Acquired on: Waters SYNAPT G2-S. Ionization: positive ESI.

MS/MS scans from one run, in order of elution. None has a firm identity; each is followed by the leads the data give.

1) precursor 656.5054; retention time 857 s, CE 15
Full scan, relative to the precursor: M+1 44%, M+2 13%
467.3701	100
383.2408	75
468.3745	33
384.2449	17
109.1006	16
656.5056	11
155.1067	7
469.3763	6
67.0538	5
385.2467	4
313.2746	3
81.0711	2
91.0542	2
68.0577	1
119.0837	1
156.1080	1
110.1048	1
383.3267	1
Ion formula probably C37H70NO8+.
Assigned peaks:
  67.0538 C5H7+
  109.1006 C8H13+
  155.1067 C9H15O2+
  383.2408 C21H35O6+
  467.3701 C28H51O5+
  656.5056 C37H70NO8+ (precursor)

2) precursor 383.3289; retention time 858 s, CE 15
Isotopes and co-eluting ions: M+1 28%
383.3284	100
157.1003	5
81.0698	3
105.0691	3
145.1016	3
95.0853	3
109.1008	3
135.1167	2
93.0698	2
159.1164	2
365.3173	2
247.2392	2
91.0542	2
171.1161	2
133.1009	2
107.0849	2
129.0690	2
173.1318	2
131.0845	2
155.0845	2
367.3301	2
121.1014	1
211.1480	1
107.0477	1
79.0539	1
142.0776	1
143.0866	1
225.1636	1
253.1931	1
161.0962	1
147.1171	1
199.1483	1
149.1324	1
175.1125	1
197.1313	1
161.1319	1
[M+H-H2O]+ of C27H44O2; a weak lead is alfacalcidol, C=C1C(=CC=C2CCCC3(C)C2CCC3C(C)CCCC(C)C)CC(O)CC1O or something close to it. Likely class: Steroids and steroid derivatives. Estimated probability 0.51.
Ranked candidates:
  alfacalcidol, C=C1C(=CC=C2CCCC3(C)C2CCC3C(C)CCCC(C)C)CC(O)CC1O as [M+H-H2O]+ (37%)
  CC(C)CCCC(C)C1CCC2C3CC=C4CC(O)CC(O)(O)C4(C)C3CCC12C as [M+H-2H2O]+ (11%)
  CC(C)CCCC(C)C1CCC2C3=CC=C4CC(O)C=CC4(C)C3CCC21C as [M+H]+ (8%)
  C=C1CCC(O)(O)CC1=CC=C1CCCC2(C)C1CCC2C(C)CCCC(C)C as [M+H-H2O]+ (7%)
  C=C1CC(O)C(O)CC1=CC=C1CCCC2(C)C1CCC2C(C)CCCC(C)C as [M+H-H2O]+ (6%)
  not listed (31%)
Assigned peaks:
  79.0539 C6H7+
  81.0698 C6H9+
  91.0542 C7H7+
  93.0698 C7H9+
  95.0853 C7H11+
  105.0691 C8H9+
  107.0477 C7H7O+
  107.0849 C8H11+
  109.1008 C8H13+
  121.1014 C9H13+
  129.0690 C10H9+
  131.0845 C10H11+
  133.1009 C10H13+
  135.1167 C10H15+
  143.0866 C11H11+
  145.1016 C11H13+
  147.1171 C11H15+
  149.1324 C11H17+
  155.0845 C12H11+
  157.1003 C12H13+
  159.1164 C12H15+
  161.0962 C11H13O+
  161.1319 C12H17+
  171.1161 C13H15+
  173.1318 C13H17+
  175.1125 C12H15O+
  197.1313 C15H17+
  199.1483 C15H19+
  211.1480 C16H19+
  225.1636 C17H21+
  247.2392 C18H31+
  253.1931 C19H25+
  365.3173 C27H41+
  383.3284 C27H43O+ (precursor)

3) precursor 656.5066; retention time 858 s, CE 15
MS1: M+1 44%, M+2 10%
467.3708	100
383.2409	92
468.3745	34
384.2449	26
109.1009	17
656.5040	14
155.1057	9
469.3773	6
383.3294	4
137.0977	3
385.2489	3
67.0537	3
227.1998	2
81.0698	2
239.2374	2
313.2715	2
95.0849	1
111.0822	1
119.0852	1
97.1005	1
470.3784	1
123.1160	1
Ion formula probably C37H70NO8+.
Assigned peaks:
  109.1009 C8H13+
  155.1057 C9H15O2+
  383.2409 C21H35O6+
  467.3708 C28H51O5+
  656.5040 C37H70NO8+ (precursor)

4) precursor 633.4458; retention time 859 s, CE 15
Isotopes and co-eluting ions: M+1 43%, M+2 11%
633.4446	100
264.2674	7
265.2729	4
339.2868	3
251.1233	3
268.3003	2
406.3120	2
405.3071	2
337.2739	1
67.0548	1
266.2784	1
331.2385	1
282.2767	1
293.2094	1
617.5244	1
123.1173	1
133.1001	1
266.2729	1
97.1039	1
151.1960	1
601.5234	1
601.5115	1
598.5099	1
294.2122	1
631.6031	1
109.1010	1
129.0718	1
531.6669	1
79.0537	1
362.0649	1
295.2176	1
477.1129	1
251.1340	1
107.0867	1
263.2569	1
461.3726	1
Small ions: 123.1173 C9H15+, 107.0867 C8H11+, 67.0548 C5H7+.

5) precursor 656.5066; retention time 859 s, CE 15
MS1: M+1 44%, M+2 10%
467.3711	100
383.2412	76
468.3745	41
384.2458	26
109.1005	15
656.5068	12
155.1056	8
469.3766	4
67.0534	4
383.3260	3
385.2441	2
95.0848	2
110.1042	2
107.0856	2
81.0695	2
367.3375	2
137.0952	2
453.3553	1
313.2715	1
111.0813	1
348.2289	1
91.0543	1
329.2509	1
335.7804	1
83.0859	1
Ion formula probably C37H70NO8+.
Assigned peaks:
  109.1005 C8H13+
  155.1056 C9H15O2+
  383.2412 C21H35O6+
  467.3711 C28H51O5+
  656.5068 C37H70NO8+ (precursor)

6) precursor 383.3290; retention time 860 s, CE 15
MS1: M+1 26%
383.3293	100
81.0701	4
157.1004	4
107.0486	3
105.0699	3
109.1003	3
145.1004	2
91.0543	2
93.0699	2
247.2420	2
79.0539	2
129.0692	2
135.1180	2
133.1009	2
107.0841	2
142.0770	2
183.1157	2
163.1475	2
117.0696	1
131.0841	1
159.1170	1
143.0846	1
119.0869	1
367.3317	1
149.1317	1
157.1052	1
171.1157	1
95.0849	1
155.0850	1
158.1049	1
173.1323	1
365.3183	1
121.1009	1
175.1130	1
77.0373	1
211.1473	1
[M+H-H2O]+ of C27H44O2; a weak lead is alfacalcidol, C=C1C(=CC=C2CCCC3(C)C2CCC3C(C)CCCC(C)C)CC(O)CC1O or something close to it. Estimated probability 0.51.
Ranked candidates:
  alfacalcidol, C=C1C(=CC=C2CCCC3(C)C2CCC3C(C)CCCC(C)C)CC(O)CC1O as [M+H-H2O]+ (39%)
  C=C1CCC(OO)CC1=CC=C1CCCC2(C)C1CCC2C(C)CCCC(C)C as [M+H-H2O]+ (7%)
  C=C1C(=CC=C2CCCC3(C)C2CCC3C(C)CCCC(C)C)CCC(O)C1O as [M+H-H2O]+ (6%)
  C=C1C(O)CC(=CC=C2CCCC3(C)C2CCC3C(C)CCCC(C)C)CC1O as [M+H-H2O]+ (5%)
  CC(C)CCCC(C)C1CCC2C3=CC=C4CC(O)C=CC4(C)C3CCC21C as [M+H]+ (5%)
  not listed (38%)
Assigned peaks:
  77.0373 C6H5+
  79.0539 C6H7+
  81.0701 C6H9+
  91.0543 C7H7+
  93.0699 C7H9+
  95.0849 C7H11+
  105.0699 C8H9+
  107.0486 C7H7O+
  107.0841 C8H11+
  109.1003 C8H13+
  117.0696 C9H9+
  119.0869 C9H11+
  121.1009 C9H13+
  129.0692 C10H9+
  131.0841 C10H11+
  133.1009 C10H13+
  135.1180 C10H15+
  143.0846 C11H11+
  145.1004 C11H13+
  149.1317 C11H17+
  155.0850 C12H11+
  157.1004 C12H13+
  159.1170 C12H15+
  163.1475 C12H19+
  171.1157 C13H15+
  173.1323 C13H17+
  175.1130 C12H15O+
  183.1157 C14H15+
  211.1473 C16H19+
  247.2420 C18H31+
  365.3183 C27H41+
  383.3293 C27H43O+ (precursor)

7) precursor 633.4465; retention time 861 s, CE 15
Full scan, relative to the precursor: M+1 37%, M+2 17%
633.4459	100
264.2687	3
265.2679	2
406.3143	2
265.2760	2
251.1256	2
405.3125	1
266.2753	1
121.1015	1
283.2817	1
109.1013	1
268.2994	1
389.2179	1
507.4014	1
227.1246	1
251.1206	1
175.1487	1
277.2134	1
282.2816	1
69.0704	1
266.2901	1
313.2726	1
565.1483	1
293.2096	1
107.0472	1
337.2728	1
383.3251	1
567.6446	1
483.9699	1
Small ions: 121.1015 C9H13+, 109.1013 C8H13+, 69.0704 C5H9+.

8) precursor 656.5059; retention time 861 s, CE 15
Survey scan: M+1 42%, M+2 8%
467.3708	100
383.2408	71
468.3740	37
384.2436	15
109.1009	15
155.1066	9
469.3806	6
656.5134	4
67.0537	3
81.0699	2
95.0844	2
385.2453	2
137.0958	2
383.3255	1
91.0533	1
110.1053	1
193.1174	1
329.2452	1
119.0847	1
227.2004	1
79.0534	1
Ion formula probably C37H70NO8+.
Assigned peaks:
  109.1009 C8H13+
  155.1066 C9H15O2+
  383.2408 C21H35O6+
  467.3708 C28H51O5+
  656.5134 C37H70NO8+ (precursor)

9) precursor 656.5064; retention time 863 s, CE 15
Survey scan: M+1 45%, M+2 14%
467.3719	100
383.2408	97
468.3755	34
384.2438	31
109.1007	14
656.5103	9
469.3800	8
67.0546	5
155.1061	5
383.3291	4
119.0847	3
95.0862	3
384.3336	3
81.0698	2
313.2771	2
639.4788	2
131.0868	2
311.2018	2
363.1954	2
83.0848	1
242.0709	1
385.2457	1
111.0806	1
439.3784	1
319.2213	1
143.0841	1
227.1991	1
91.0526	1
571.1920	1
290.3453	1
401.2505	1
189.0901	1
Ion formula probably C37H70NO8+.
Assigned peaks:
  67.0546 C5H7+
  109.1007 C8H13+
  155.1061 C9H15O2+
  383.2408 C21H35O6+
  467.3719 C28H51O5+
  656.5103 C37H70NO8+ (precursor)

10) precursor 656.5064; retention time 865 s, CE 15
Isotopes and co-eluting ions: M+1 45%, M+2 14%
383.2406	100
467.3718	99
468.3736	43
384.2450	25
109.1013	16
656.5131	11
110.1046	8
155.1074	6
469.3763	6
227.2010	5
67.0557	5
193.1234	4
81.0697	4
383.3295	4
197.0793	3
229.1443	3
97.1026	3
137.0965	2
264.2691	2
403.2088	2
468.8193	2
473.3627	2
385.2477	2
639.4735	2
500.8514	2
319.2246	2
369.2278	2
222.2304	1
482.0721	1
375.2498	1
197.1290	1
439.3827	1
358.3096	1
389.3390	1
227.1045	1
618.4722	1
Ion formula probably C37H70NO8+.
Assigned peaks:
  67.0557 C5H7+
  109.1013 C8H13+
  155.1074 C9H15O2+
  193.1234 C12H17O2+
  227.2010 C14H27O2+
  383.2406 C21H35O6+
  467.3718 C28H51O5+
  656.5131 C37H70NO8+ (precursor)

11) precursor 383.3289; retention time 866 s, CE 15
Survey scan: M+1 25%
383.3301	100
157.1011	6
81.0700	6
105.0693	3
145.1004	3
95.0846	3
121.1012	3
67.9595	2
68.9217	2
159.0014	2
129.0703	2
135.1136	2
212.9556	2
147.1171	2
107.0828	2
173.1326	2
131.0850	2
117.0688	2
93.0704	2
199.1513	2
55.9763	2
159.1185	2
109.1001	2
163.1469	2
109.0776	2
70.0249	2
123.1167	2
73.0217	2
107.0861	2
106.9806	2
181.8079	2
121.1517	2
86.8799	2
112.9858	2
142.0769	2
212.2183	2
Ion formula probably C27H43O+. Estimated probability 0.85.
Ranked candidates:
  alfacalcidol, C=C1C(=CC=C2CCCC3(C)C2CCC3C(C)CCCC(C)C)CC(O)CC1O as [M+H-H2O]+ (8%)
  7alpha,25-dihydroxycholesterol, CC(CCCC(C)(C)O)C1CCC2C3C(O)C=C4CC(O)CCC4(C)C3CCC12C as [M+H-2H2O]+ (6%)
  cholest-5-ene-3beta,7alpha,26-triol, CC(CO)CCCC(C)C1CCC2C3C(O)C=C4CC(O)CCC4(C)C3CCC12C as [M+H-2H2O]+ (4%)
  CC(C)CCCC(C)C1CCC2C3=CC=C4CC(=O)CCC4(C)C3CCC21C as [M+H]+ (4%)
  CC(C)CCCC(C)C1CCC2C3=CC=C4CC(O)C=CC4(C)C3CCC21C as [M+H]+ (3%)
  not listed (75%)
Assigned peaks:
  81.0700 C6H9+
  93.0704 C7H9+
  95.0846 C7H11+
  105.0693 C8H9+
  107.0861 C8H11+
  109.1001 C8H13+
  117.0688 C9H9+
  121.1012 C9H13+
  123.1167 C9H15+
  129.0703 C10H9+
  131.0850 C10H11+
  145.1004 C11H13+
  147.1171 C11H15+
  157.1011 C12H13+
  163.1469 C12H19+
  173.1326 C13H17+
  383.3301 C27H43O+ (precursor)

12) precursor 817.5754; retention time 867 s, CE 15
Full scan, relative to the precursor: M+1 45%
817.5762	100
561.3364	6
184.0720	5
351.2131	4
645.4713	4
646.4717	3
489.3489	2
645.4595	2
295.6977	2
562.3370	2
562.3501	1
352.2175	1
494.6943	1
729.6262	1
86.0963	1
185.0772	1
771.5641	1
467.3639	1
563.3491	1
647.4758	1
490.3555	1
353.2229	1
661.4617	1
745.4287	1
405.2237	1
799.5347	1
Neutral losses: CH2O2 to 771.5641. Small ions: 86.0963 C5H12N+.

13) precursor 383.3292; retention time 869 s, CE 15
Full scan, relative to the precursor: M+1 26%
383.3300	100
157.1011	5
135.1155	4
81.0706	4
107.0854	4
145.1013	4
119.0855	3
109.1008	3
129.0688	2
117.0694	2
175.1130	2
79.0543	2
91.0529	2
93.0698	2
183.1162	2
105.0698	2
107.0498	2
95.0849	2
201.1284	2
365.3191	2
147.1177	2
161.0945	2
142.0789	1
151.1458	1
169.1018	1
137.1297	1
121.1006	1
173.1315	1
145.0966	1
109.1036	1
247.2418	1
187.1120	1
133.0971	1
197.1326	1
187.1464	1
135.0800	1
[M+H-H2O]+ of C27H44O2; a weak lead is alfacalcidol, C=C1C(=CC=C2CCCC3(C)C2CCC3C(C)CCCC(C)C)CC(O)CC1O or something close to it. Estimated probability 0.51.
Ranked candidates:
  alfacalcidol, C=C1C(=CC=C2CCCC3(C)C2CCC3C(C)CCCC(C)C)CC(O)CC1O as [M+H-H2O]+ (39%)
  CC(C)CCCC(C)C1CCC2C3=CC=C4CC(O)C=CC4(C)C3CCC21C as [M+H]+ (8%)
  C=C1C(O)CC(=CC=C2CCCC3(C)C2CCC3C(C)CCCC(C)C)CC1O as [M+H-H2O]+ (7%)
  C=C1CCC(OO)CC1=CC=C1CCCC2(C)C1CCC2C(C)CCCC(C)C as [M+H-H2O]+ (6%)
  C=C1CCC(O)(O)CC1=CC=C1CCCC2(C)C1CCC2C(C)CCCC(C)C as [M+H-H2O]+ (5%)
  not listed (35%)
Assigned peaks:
  79.0543 C6H7+
  81.0706 C6H9+
  91.0529 C7H7+
  93.0698 C7H9+
  95.0849 C7H11+
  105.0698 C8H9+
  107.0498 C7H7O+
  107.0854 C8H11+
  109.1008 C8H13+
  117.0694 C9H9+
  119.0855 C9H11+
  121.1006 C9H13+
  129.0688 C10H9+
  135.0800 C9H11O+
  135.1155 C10H15+
  145.1013 C11H13+
  147.1177 C11H15+
  151.1458 C11H19+
  157.1011 C12H13+
  161.0945 C11H13O+
  169.1018 C13H13+
  173.1315 C13H17+
  175.1130 C12H15O+
  183.1162 C14H15+
  187.1120 C13H15O+
  187.1464 C14H19+
  197.1326 C15H17+
  201.1284 C14H17O+
  247.2418 C18H31+
  365.3191 C27H41+
  383.3300 C27H43O+ (precursor)

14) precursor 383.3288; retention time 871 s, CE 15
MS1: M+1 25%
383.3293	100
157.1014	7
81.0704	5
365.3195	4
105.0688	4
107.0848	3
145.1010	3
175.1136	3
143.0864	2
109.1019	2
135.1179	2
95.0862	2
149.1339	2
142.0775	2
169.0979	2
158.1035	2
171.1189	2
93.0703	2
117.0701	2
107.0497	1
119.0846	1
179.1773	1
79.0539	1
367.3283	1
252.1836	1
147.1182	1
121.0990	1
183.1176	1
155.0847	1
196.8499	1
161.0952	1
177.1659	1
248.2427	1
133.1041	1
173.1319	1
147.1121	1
Ion formula probably C27H43O+. Estimated probability 0.88.
Assigned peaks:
  79.0539 C6H7+
  81.0704 C6H9+
  93.0703 C7H9+
  95.0862 C7H11+
  105.0688 C8H9+
  107.0497 C7H7O+
  107.0848 C8H11+
  109.1019 C8H13+
  117.0701 C9H9+
  119.0846 C9H11+
  121.0990 C9H13+
  135.1179 C10H15+
  143.0864 C11H11+
  145.1010 C11H13+
  155.0847 C12H11+
  157.1014 C12H13+
  161.0952 C11H13O+
  173.1319 C13H17+
  179.1773 C13H23+
  183.1176 C14H15+
  365.3195 C27H41+
  383.3293 C27H43O+ (precursor)

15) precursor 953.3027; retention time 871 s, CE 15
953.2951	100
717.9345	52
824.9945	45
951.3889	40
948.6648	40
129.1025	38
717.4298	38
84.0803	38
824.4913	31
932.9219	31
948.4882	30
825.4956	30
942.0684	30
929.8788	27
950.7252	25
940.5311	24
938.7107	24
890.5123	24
Reads as multiply charged ion. This ion alone may not settle the call. Estimated probability 0.90. The spectrum may be mixed.

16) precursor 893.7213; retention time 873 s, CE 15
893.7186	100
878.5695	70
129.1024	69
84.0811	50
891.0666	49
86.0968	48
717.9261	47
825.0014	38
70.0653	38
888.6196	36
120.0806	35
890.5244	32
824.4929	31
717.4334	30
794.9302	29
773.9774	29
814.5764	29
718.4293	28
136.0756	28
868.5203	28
Reads as multiply charged ion. This ion alone may not settle the call. Estimated probability 0.90. The spectrum may be mixed.
